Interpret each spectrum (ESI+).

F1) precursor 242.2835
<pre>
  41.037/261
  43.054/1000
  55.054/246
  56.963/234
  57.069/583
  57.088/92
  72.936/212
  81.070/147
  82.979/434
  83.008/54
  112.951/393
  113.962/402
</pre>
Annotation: The ion is C16H36N+. RT = 232 s

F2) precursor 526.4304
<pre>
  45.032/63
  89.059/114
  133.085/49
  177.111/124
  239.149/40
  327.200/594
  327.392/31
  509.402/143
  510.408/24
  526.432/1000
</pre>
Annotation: Ion C27H60NO8+, likely [M+NH4]+ of C27H56O8; structure open. Estimated probability 0.89. RT = 236 s.
Fragment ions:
526.432 C27H60NO8+ (precursor)
509.402 C27H57O8+ loss of NH3
327.200 C14H31O8+
239.149 C10H23O6+

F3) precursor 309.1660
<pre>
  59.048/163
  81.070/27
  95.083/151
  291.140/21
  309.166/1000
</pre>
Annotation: Ion formula probably C15H26NaO5+. RT = 243 s

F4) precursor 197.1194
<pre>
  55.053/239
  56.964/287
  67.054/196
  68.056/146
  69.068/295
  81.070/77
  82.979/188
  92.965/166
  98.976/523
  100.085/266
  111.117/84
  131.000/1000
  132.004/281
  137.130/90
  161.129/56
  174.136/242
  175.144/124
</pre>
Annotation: Fragments with one fitting formula: 111.117 C8H15+. Formula: undetermined. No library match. RT = 245 s

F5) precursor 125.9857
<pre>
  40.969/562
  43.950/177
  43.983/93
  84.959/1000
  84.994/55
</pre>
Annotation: Reads as inorganic or metal-containing ion. This scan alone may not settle the call. Estimated probability 0.58. RT = 261 s

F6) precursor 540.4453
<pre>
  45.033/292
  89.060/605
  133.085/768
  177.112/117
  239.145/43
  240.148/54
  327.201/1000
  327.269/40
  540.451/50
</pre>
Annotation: Tentatively CCCCCCCCCCCCCCOCCOCCOCCOCCOCCOCCOCCO or a related isomer (C28H58O8, [M+NH4]+). Estimated probability 0.58. RT = 263 s.
Fragment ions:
540.451 C28H62NO8+ (precursor)
327.201 C14H31O8+
45.033 C2H5O+
Structure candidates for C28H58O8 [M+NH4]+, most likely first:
CCCCCCCCCCCCCCOCCOCCOCCOCCOCCOCCOCCO: 58%
something else: 42%

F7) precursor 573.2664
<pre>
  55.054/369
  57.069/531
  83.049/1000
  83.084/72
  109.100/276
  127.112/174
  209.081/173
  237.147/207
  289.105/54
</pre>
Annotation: Likely Neohelmanthicin B, CC=C(C)C(=O)OC(c1cc(OC)c2c(c1)OCO2)C(C)OC(=O)C(C)(O)C(C)OC(=O)CCCCCCC (C29H42O10, [M+Na]+). Estimated probability 0.75. RT = 264 s.
Fragment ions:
237.147 C14H21O3+
209.081 C11H13O4+
127.112 C8H15O+ (piece *C(=O)CCCCCCC)
109.100 C8H13+
83.084 C6H11+
83.049 C5H7O+ (piece *C(=O)C(C)=CC)
57.069 C4H9+
55.054 C4H7+
Structure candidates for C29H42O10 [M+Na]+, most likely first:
Neohelmanthicin B, CC=C(C)C(=O)OC(c1cc(OC)c2c(c1)OCO2)C(C)OC(=O)C(C)(O)C(C)OC(=O)CCCCCCC: 75%
something else: 25%

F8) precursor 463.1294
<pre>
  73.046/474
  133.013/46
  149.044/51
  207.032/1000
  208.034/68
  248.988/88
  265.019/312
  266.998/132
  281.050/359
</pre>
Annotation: Reads as siloxane background ion. Estimated probability 0.95. RT = 267 s

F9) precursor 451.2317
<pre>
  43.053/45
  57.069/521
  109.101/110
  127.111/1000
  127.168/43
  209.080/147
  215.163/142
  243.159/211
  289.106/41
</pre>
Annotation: Formula candidates: C24H35O8+ (score 0.82, explains 96%). The first would be C24H34O8 as [M+H]+. Assuming C24H35O8+: fragment formulas: 289.106 C16H17O5+, 243.159 C13H23O4+, 215.163 C12H23O3+, 209.080 C11H13O4+, 127.111 C8H15O+, 109.101 C8H13+, 57.069 C4H9+, 43.053 C3H7+. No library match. RT = 268 s

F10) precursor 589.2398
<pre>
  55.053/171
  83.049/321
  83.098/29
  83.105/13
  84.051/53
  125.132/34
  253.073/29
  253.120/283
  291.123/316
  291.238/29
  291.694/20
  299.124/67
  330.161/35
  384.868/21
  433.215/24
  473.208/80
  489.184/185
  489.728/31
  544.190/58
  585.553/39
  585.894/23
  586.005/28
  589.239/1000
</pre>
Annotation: Tentatively Neohelmanthicin B, CC=C(C)C(=O)OC(c1cc(OC)c2c(c1)OCO2)C(C)OC(=O)C(C)(O)C(C)OC(=O)CCCCCCC (C29H42O10, [M+K]+). Estimated probability 0.52. RT = 269 s.
Fragment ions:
589.239 C29H42KO10+ (precursor)
489.184 C24H34KO8+
473.208 C28H34KO4+
433.215 C26H34KO3+
299.124 C13H24KO5+
291.123 C16H19O5+
125.132 C9H17+
83.049 C5H7O+
Structure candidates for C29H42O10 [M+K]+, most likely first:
Neohelmanthicin B, CC=C(C)C(=O)OC(c1cc(OC)c2c(c1)OCO2)C(C)OC(=O)C(C)(O)C(C)OC(=O)CCCCCCC: 52%
something else: 48%

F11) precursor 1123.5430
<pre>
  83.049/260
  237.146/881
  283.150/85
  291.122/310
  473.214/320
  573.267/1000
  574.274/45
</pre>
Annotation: Ion formula probably C58H84NaO20+. Estimated probability 0.89. RT = 270 s.
Fragment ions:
291.122 C16H19O5+
283.150 C13H24NaO5+
237.146 C12H22NaO3+
83.049 C5H7O+

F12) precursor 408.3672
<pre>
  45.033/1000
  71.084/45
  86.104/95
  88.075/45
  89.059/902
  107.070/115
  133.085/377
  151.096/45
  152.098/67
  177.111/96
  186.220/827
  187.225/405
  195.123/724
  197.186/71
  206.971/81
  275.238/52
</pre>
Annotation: The ion is C22H50NO5+. Class: Organooxygen compounds. This scan alone may not settle the call. Estimated probability 0.97. RT = 274 s.
Fragment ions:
195.123 C8H19O5+
186.220 C12H28N+
151.096 C6H15O4+
107.070 C4H11O3+
71.084 C5H11+
45.033 C2H5O+

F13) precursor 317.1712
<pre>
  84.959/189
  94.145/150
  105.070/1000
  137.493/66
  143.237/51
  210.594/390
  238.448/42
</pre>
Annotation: Ion formula probably C17H26NaO4+. This scan alone may not settle the call. Estimated probability 0.85. RT = 276 s.
Fragment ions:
105.070 C8H9+
Structure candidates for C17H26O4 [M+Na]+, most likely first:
C=CC(C)(O)CCC1=C(C)C(=O)CC(OC(C)=O)C1(C)C: 8%
desacetylplectranthone, CC(=O)OC1C(C(C)C)CCC2(CO)CC(=O)C=C(C)C12: 3%
something else: 89%

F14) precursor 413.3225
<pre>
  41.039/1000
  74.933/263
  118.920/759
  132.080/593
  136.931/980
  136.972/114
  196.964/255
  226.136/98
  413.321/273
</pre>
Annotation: Ion formula probably C22H46NaO5+. This scan alone may not settle the call. Much of the strong signal is not assigned to this ion. RT = 286 s

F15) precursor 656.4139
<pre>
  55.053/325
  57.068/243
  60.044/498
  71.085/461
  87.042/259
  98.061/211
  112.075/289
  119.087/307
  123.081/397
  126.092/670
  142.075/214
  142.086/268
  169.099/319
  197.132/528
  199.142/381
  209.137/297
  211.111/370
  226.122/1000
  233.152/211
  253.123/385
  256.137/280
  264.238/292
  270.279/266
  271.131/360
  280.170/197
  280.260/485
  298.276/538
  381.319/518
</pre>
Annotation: Fragments with one fitting formula: 142.086 C7H12NO2+, 126.092 C7H12NO+, 123.081 C8H11O+, 98.061 C5H8NO+, 71.085 C5H11+, 60.044 C2H6NO+, 55.053 C4H7+. Formula: undetermined. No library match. RT = 291 s

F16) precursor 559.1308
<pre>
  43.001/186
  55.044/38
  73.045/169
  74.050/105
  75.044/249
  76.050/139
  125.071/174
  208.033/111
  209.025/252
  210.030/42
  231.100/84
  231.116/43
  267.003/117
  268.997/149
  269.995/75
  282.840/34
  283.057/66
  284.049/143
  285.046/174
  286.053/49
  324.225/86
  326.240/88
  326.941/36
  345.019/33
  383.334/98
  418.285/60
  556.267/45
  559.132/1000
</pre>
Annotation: Fragments with one fitting formula: 75.044 C3H7O2+. Formula: undetermined. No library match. RT = 317 s

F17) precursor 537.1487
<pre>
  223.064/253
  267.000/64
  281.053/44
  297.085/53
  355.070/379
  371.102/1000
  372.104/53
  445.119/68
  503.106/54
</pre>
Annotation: Reads as siloxane background ion. Estimated probability 0.95. RT = 317 s

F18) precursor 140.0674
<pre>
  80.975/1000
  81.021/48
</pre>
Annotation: Ion formula probably C5H11NNaO2+. This scan alone may not settle the call. Much of the strong signal is not assigned to this ion. RT = 321 s

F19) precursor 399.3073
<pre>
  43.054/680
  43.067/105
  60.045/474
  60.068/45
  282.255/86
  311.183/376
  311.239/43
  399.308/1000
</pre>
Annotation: Ion formula probably C21H44NaO5+. This scan alone may not settle the call. RT = 323 s

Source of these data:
Organism: Thapsia garganica
Preparation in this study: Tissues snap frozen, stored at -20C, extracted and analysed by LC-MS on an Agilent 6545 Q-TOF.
Study: Thapsia Chemical Defense
Accession: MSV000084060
